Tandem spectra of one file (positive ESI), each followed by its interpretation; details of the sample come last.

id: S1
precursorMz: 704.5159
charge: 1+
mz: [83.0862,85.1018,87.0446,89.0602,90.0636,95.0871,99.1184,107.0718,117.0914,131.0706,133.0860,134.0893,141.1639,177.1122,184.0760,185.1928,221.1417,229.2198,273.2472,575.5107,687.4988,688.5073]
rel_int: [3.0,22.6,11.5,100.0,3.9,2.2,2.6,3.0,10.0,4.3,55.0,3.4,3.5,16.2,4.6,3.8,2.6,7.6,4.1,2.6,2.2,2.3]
assignment: [null,"C6H13+","C4H7O2+","C4H9O2+",null,null,null,null,"C6H13O2+","C6H11O3+","C6H13O3+",null,null,"C8H17O4+","C12H10NO+",null,null,null,null,null,null,null]
Assignment: [M+NH4]+ of C34H70O13; a weak lead is CCCCCCCCCCOCCOCCOCCOCCOCCOCCOCCOCCOCCOCCOCCOCCO or something close to it. Class: Organooxygen compounds. (p = 0.54). Retention time: 5.2 min.
Candidates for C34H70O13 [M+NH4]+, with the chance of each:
- CCCCCCCCCCOCCOCCOCCOCCOCCOCCOCCOCCOCCOCCOCCOCCO, p=0.54
- other, p=0.46

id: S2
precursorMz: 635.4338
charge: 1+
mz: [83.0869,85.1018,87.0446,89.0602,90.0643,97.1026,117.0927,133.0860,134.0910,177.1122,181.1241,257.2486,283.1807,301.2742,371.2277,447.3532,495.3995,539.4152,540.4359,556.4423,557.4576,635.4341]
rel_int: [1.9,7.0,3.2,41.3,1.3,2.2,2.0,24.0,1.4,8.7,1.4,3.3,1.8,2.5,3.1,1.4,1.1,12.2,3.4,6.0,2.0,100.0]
assignment: [null,"C6H13+","C4H7O2+","C4H9O2+",null,null,null,"C6H13O3+",null,"C8H17O4+",null,"C16H33O2+",null,"C18H37O3+","C16H35O9+",null,null,"C28H59O9+ (loss of C3H5NaO2)",null,null,null,"C31H64NaO11+ (precursor)"]
Assignment: [M+Na]+ of C31H64O11; a weak lead is CCCCCCCCCCCOCCOCCOCCOCCOCCOCCOCCOCCOCCOCCO or something close to it. Another ion of the same compound would help confirm this. (p = 0.55). Retention time: 5.4 min.

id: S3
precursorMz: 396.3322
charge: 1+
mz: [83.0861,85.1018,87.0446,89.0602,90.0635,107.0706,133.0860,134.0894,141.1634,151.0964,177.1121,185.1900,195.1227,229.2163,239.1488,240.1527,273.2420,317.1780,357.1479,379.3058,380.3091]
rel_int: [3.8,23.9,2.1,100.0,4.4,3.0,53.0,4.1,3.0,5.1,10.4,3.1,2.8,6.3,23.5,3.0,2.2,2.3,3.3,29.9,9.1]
assignment: [null,"C6H13+",null,"C4H9O2+",null,null,"C6H13O3+",null,null,"C6H15O4+","C8H17O4+",null,null,null,"C10H23O6+ (loss of C10H23N)",null,null,null,null,"C20H43O6+ (loss of NH3)",null]
Assignment: [M+NH4]+ of C20H42O6; a weak lead is 2-[2-[2-[2-(2-decoxyethoxy)ethoxy]ethoxy]ethoxy]ethanol, CCCCCCCCCCOCCOCCOCCOCCOCCO or something close to it. Class: Organooxygen compounds. (p = 0.51). Retention time: 5.3 min.
Candidates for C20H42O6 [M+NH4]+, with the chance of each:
- 2-[2-[2-[2-(2-decoxyethoxy)ethoxy]ethoxy]ethoxy]ethanol, CCCCCCCCCCOCCOCCOCCOCCOCCO, p=0.51
- CCCCC(C)CCCCOCCOCCOCCOCCOCCO, p=0.06
- CCCCCCC(C)CCOCCOCCOCCOCCOCCO, p=0.05
- CC(C)CCCCCCCOCCOCCOCCOCCOCCO, p=0.04
- CCCCCC(C)CCCOCCOCCOCCOCCOCCO, p=0.04
- other, p=0.30

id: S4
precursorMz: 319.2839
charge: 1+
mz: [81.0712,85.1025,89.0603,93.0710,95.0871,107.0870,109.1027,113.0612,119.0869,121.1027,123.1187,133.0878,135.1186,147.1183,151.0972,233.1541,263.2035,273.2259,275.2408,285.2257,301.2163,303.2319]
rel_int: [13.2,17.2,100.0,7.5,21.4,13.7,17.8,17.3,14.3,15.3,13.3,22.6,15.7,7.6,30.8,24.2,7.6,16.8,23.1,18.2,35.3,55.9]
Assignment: Ion formula C18H39O4+; adduct and structure open. A better scan would help confirm this. Retention time: 5.4 min.

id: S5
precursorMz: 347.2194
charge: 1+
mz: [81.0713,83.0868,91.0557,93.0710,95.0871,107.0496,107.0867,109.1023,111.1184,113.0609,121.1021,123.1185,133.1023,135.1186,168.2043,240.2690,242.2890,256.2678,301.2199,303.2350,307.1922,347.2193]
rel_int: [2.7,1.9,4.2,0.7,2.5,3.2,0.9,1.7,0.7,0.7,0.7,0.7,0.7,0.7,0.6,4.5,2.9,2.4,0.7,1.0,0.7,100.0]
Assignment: Best ion formula, uncertain: C19H32NaO4+. Retention time: 5.2 min.

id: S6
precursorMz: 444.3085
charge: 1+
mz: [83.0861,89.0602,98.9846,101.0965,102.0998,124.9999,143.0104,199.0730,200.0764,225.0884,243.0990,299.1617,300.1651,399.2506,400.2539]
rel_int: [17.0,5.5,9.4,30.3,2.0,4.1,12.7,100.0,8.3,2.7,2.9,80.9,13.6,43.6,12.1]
assignment: ["C6H11+","C4H9O2+","H4O4P+","C6H13O+",null,"C2H6O4P+","C2H8O5P+","C6H16O5P+",null,null,null,"C12H28O6P+ (loss of C8H19NO)",null,"C18H40O7P+ (loss of C2H7N)",null]
Assignment: C20H47NO7P+; most likely C20H43O7P as [M+NH4]+. No structure assigned. (p = 0.85). Retention time: 5.3 min.
Candidates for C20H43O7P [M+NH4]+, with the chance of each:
- CCCCCCOCCOP(=O)(OCCOCCCC)OCCOCCCC (in silico), p=0.10
- other, p=0.90

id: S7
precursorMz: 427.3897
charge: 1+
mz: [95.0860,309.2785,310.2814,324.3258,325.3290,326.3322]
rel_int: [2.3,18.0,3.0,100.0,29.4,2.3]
assignment: [null,"C20H37O2+ (loss of C5H14N2O)",null,"C21H42NO+ (loss of C4H9NO2)",null,null]
Assignment: [M+H]+ of C25H50N2O3; a weak lead is carboxymethyl-dimethyl-[3-(octadecanoylamino)propyl]azanium, CCCCCCCCCCCCCCCCCC(=O)NCCC[N+](C)(C)CC(=O)[O-] or something close to it. (p = 0.68). Retention time: 5.4 min.
Candidates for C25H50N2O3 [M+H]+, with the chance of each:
- carboxymethyl-dimethyl-[3-(octadecanoylamino)propyl]azanium, CCCCCCCCCCCCCCCCCC(=O)NCCC[N+](C)(C)CC(=O)[O-], p=0.68
- CC(C)CCCCCCCCCCCCCCC(=O)NCCC[N+](C)(C)CC(=O)[O-], p=0.06
- other, p=0.26

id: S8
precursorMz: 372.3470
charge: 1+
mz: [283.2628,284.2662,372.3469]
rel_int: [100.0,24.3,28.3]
assignment: ["C18H35O2+ (loss of C4H11NO)",null,"C22H46NO3+ (precursor)"]
Assignment: [M]+ of C22H46NO3; probably 2-hexadecanoyloxyethyl-(2-hydroxyethyl)-dimethylazanium, CCCCCCCCCCCCCCCC(=O)OCC[N+](C)(C)CCO or a near isomer. (p = 0.82). Retention time: 5.4 min.
Candidates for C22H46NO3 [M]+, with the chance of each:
- 2-hexadecanoyloxyethyl-(2-hydroxyethyl)-dimethylazanium, CCCCCCCCCCCCCCCC(=O)OCC[N+](C)(C)CCO, p=0.82
- other, p=0.18

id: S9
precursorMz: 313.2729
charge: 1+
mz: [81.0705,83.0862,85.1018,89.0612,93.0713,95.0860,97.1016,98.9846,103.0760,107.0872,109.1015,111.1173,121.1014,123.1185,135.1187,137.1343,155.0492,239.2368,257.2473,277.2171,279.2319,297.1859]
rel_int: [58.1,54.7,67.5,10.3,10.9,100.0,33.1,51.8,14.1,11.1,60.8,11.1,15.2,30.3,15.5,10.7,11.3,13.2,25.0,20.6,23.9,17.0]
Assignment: Formula candidates: C19H37O3+ (score 0.51, explains 70%). Assuming C19H37O3+: assigned ions: 279.2319 C18H31O2+, 257.2473 C16H33O2+, 239.2368 C16H31O+, 121.1014 C9H13+, 111.1173 C8H15+, 109.1015 C8H13+, 103.0760 C5H11O2+, 97.1016 C7H13+, 95.0860 C7H11+, 85.1018 C6H13+, 83.0862 C6H11+, 81.0705 C6H9+. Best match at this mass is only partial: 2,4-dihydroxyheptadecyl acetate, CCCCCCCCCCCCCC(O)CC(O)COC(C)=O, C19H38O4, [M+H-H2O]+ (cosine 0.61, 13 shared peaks). Retention time: 5.2 min.

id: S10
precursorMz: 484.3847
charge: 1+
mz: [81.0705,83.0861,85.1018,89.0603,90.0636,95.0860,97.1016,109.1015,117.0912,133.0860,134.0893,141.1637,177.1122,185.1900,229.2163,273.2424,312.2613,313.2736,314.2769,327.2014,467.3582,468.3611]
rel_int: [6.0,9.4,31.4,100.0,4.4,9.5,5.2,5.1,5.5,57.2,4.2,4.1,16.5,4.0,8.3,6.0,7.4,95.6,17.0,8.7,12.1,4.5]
assignment: ["C6H9+","C6H11+","C6H13+","C4H9O2+",null,"C7H11+","C7H13+","C8H13+","C6H13O2+","C6H13O3+",null,"C10H21+","C8H17O4+",null,"C14H29O2+",null,null,null,null,"C14H31O8+ (loss of C10H23N)","C24H51O8+ (loss of NH3)",null]
Assignment: [M+NH4]+ of C24H50O8; a weak lead is CCCCCCCCCCOCCOCCOCCOCCOCCOCCOCCO or something close to it. Class: Organooxygen compounds. (p = 0.59). Retention time: 5.2 min.
Candidates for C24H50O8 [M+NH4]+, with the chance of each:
- CCCCCCCCCCOCCOCCOCCOCCOCCOCCOCCO, p=0.59
- other, p=0.41

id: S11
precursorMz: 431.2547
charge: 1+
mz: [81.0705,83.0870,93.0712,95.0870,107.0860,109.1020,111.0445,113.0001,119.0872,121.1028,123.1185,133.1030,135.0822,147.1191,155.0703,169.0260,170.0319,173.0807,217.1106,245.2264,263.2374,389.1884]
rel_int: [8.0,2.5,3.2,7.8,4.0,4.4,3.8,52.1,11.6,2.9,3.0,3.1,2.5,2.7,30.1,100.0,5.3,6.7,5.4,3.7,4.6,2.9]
assignment: ["C6H9+",null,null,null,"C8H11+","C8H13+",null,"CH6O4P+",null,null,null,null,null,null,"C8H11O3+","C4H10O5P+",null,null,null,null,"C18H31O+ (loss of C4H9O5P)",null]
Assignment: Best ion formula, uncertain: C22H40O6P+. Another ion of the same compound would help confirm this. (p = 0.63). Retention time: 5.4 min.

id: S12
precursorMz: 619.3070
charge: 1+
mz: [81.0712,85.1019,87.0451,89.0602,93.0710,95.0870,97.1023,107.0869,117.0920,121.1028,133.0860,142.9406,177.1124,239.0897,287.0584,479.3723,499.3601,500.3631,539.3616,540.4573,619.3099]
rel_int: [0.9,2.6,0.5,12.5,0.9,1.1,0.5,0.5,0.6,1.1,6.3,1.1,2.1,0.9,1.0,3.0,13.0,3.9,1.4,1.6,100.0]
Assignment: By mass alone: 133.0860 C6H13O3+, 89.0602 C4H9O2+, 85.1019 C6H13+. Commonly read as 133.0860 (polyethylene glycol unit), 89.0602 (polyethylene glycol unit), though other structures fit. Retention time: 5.4 min.

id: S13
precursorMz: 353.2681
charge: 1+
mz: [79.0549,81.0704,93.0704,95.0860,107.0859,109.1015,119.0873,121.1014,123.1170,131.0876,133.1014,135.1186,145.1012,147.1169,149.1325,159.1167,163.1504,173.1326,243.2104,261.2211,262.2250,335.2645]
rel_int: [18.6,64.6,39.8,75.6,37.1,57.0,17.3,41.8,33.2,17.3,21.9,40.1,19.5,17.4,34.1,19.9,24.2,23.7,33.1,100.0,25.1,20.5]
assignment: ["C6H7+","C6H9+","C7H9+","C7H11+","C8H11+","C8H13+",null,"C9H13+","C9H15+",null,"C10H13+",null,"C11H13+","C11H15+","C11H17+","C12H15+ (loss of C9H22O4)",null,"C13H17+ (loss of C8H20O4)","C18H27+ (loss of C3H10O4)","C18H29O+ (loss of C3H8O3)",null,null]
Assignment: Tentatively the lipid MG 18:3 (C21H36O4, [M+H]+). (p = 0.56). Retention time: 5.5 min.

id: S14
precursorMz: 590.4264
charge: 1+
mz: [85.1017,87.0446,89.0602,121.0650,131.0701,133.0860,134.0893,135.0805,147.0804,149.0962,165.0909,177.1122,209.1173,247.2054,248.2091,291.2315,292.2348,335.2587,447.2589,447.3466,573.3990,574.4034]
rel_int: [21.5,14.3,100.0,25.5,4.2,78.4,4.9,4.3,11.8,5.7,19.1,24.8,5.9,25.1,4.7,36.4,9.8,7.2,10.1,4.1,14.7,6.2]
assignment: ["C6H13+","C4H7O2+",null,"C8H9O+","C6H11O3+",null,null,"C9H11O+","C10H11O+","C10H13O+","C10H13O2+",null,"C12H17O3+","C17H27O+",null,"C19H31O2+",null,null,"C22H39O9+ (loss of C9H21N)","C28H47O4+ (loss of C3H13NO5)","C31H57O9+ (loss of NH3)",null]
Assignment: [M+NH4]+ of C31H56O9; a weak lead is CCCCCCCCCc1ccc(OCCOCCOCCOCCOCCOCCOCCOCCO)cc1 or something close to it. (p = 0.52). Retention time: 5.4 min.
Candidates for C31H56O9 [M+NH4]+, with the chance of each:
- CCCCCCCCCc1ccc(OCCOCCOCCOCCOCCOCCOCCOCCO)cc1, p=0.30
- CCCCCCC(C)(C)c1ccc(OCCOCCOCCOCCOCCOCCOCCOCCO)cc1, p=0.20
- other, p=0.50

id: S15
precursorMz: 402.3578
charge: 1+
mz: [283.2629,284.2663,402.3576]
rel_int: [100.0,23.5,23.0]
assignment: ["C18H35O2+ (loss of C5H13NO2)",null,"C23H48NO4+ (precursor)"]
Assignment: [M]+ of C23H48NO4; probably 2-hexadecanoyloxyethyl-bis(2-hydroxyethyl)-methylazanium, CCCCCCCCCCCCCCCC(=O)OCC[N+](C)(CCO)CCO or a near isomer. (p = 0.70). Retention time: 5.4 min.
Candidates, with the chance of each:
- 2-hexadecanoyloxyethyl-bis(2-hydroxyethyl)-methylazanium, CCCCCCCCCCCCCCCC(=O)OCC[N+](C)(CCO)CCO as [M]+, p=0.70
- 2-[2-[2-(methylamino)ethoxy]ethoxy]ethyl hexadecanoate, CCCCCCCCCCCCCCCC(=O)OCCOCCOCCNC as [M+H]+, p=0.03
- other, p=0.27

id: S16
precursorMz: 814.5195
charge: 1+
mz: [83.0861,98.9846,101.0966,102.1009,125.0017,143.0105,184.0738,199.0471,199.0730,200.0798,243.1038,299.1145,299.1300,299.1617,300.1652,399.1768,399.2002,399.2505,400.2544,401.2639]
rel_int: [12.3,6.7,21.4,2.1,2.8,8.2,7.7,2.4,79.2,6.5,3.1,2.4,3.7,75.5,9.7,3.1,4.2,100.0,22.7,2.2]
assignment: ["C6H11+","H4O4P+","C6H13O+ from *CCOCCCC",null,null,"C2H8O5P+","C5H15NO4P+",null,"C6H16O5P+",null,null,null,null,"C12H28O6P+ from *OP(=O)(OCCOCCCC)OCCOCCCC",null,null,null,"C18H40O7P+",null,null]
Assignment: [2M+NH4]+ of C18H39O7P, probably Tri(butoxyethyl)phosphate, CCCCOCCOP(=O)(OCCOCCCC)OCCOCCCC. Another ion of the same compound would help confirm this. (p = 0.84). Retention time: 5.3 min.

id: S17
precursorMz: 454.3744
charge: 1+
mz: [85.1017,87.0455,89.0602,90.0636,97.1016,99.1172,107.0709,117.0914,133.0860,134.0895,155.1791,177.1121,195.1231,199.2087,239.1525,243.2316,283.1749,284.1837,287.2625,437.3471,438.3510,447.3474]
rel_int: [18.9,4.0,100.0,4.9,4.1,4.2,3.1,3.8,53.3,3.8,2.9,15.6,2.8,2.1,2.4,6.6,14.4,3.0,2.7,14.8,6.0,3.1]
assignment: ["C6H13+",null,"C4H9O2+",null,"C7H13+","C7H15+",null,null,"C6H13O3+",null,null,"C8H17O4+",null,null,null,"C15H31O2+","C12H27O7+ (loss of C11H25N)",null,null,"C23H49O7+ (loss of NH3)",null,null]
Assignment: [M+NH4]+ of C23H48O7; a weak lead is CCCCCCCCCCCOCCOCCOCCOCCOCCOCCO or something close to it. (p = 0.66). Retention time: 5.4 min.
Candidates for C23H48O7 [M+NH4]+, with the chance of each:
- CCCCCCCCCCCOCCOCCOCCOCCOCCOCCO, p=0.66
- other, p=0.34

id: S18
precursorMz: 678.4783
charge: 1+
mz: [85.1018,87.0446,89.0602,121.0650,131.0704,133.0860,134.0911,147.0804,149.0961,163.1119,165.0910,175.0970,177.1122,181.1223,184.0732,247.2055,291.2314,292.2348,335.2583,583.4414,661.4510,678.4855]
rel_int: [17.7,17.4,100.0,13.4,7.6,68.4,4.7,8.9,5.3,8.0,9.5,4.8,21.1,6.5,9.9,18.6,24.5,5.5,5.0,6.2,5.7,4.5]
assignment: ["C6H13+","C4H7O2+","C4H9O2+","C8H9O+","C6H11O3+","C6H13O3+",null,"C10H11O+","C10H13O+","C11H15O+","C10H13O2+","C8H15O4+","C8H17O4+","C11H17O2+",null,"C17H27O+","C19H31O2+",null,"C21H35O3+","C30H63O10+ (loss of C5H5NO)","C35H65O11+ (loss of NH3)","C35H68NO11+ (precursor)"]
Assignment: [M+NH4]+ of C35H64O11; a weak lead is CCCCCCCCCc1ccc(OCCOCCOCCOCCOCCOCCOCCOCCOCCOCCO)cc1 or something close to it. (p = 0.52). Retention time: 5.4 min.
Candidates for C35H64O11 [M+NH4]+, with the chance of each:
- CCCCCCCCCc1ccc(OCCOCCOCCOCCOCCOCCOCCOCCOCCOCCO)cc1, p=0.18
- CCCCCCC(C)(C)c1ccc(OCCOCCOCCOCCOCCOCCOCCOCCOCCOCCO)cc1, p=0.14
- CC(C)CC(C)CC(C)c1ccc(OCCOCCOCCOCCOCCOCCOCCOCCOCCOCCO)cc1, p=0.06
- other, p=0.62

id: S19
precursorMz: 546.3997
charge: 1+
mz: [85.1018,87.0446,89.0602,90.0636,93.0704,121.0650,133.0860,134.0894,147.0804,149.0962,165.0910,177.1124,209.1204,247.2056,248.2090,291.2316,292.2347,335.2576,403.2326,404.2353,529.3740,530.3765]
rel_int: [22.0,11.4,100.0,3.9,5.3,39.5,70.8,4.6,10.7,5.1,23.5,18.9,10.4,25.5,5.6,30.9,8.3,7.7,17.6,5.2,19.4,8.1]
assignment: ["C6H13+","C4H7O2+",null,null,"C7H9+","C8H9O+",null,null,"C10H11O+","C10H13O+","C10H13O2+",null,"C15H15N+•","C17H27O+",null,"C19H31O2+",null,null,"C20H35O8+ (loss of C9H21N)",null,"C29H53O8+ (loss of NH3)",null]
Assignment: [M+NH4]+ of C29H52O8; a weak lead is CCCCCCCCCc1ccc(OCCOCCOCCOCCOCCOCCOCCO)cc1 or something close to it. (p = 0.52). Retention time: 5.5 min.
Candidates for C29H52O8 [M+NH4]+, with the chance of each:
- CCCCCCCCCc1ccc(OCCOCCOCCOCCOCCOCCOCCO)cc1, p=0.22
- CCCCCCC(C)(C)c1ccc(OCCOCCOCCOCCOCCOCCOCCO)cc1, p=0.18
- other, p=0.60

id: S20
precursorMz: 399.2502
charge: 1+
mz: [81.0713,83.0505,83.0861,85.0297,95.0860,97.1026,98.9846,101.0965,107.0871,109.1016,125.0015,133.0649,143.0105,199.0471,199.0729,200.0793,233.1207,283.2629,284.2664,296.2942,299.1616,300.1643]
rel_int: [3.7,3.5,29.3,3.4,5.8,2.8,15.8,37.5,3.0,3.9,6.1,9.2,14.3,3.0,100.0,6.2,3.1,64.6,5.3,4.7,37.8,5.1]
assignment: [null,null,"C6H11+",null,"C7H11+",null,"H4O4P+","C6H13O+ from *CCOCCCC",null,null,null,"C9H9O+","C2H8O5P+",null,"C6H16O5P+",null,null,null,null,null,"C12H28O6P+ from *OP(=O)(OCCOCCCC)OCCOCCCC",null]
Assignment: [M+H]+ of C18H39O7P, probably Tri(butoxyethyl)phosphate, CCCCOCCOP(=O)(OCCOCCCC)OCCOCCCC. (p = 0.89). Retention time: 5.4 min.
Candidates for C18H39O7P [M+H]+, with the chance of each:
- Tri(butoxyethyl)phosphate, CCCCOCCOP(=O)(OCCOCCCC)OCCOCCCC, p=0.89
- other, p=0.11

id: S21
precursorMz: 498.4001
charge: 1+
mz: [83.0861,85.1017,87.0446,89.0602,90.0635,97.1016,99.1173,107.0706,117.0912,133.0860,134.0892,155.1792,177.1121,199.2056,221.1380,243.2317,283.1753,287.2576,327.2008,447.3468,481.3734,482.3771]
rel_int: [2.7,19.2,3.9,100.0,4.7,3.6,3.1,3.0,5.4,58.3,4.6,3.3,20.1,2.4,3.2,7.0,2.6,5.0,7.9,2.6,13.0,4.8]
assignment: [null,"C6H13+",null,"C4H9O2+",null,null,null,null,"C6H13O2+","C6H13O3+",null,null,"C8H17O4+",null,null,"C15H31O2+",null,null,"C14H31O8+ (loss of C11H25N)",null,"C25H53O8+ (loss of NH3)",null]
Assignment: [M+NH4]+ of C25H52O8; a weak lead is CCCCCCCCCCCOCCOCCOCCOCCOCCOCCOCCO or something close to it. (p = 0.56). Retention time: 5.4 min.
Candidates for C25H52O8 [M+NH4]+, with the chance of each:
- CCCCCCCCCCCOCCOCCOCCOCCOCCOCCOCCO, p=0.56
- other, p=0.44

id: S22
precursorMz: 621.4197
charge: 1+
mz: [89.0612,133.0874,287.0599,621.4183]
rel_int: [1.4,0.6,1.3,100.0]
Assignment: Ion formula C30H62NaO11+; adduct and structure open. Another ion of the same compound would help confirm this. Retention time: 5.2 min.

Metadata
Species: Zea mays
Instrument: Q-Exactive
Health: infected
Method: Q-Exactive LC-MS/MS
Project: 3D-Maize I
Keywords: Maize, Metabolomics, LC-MS/MS
Accession: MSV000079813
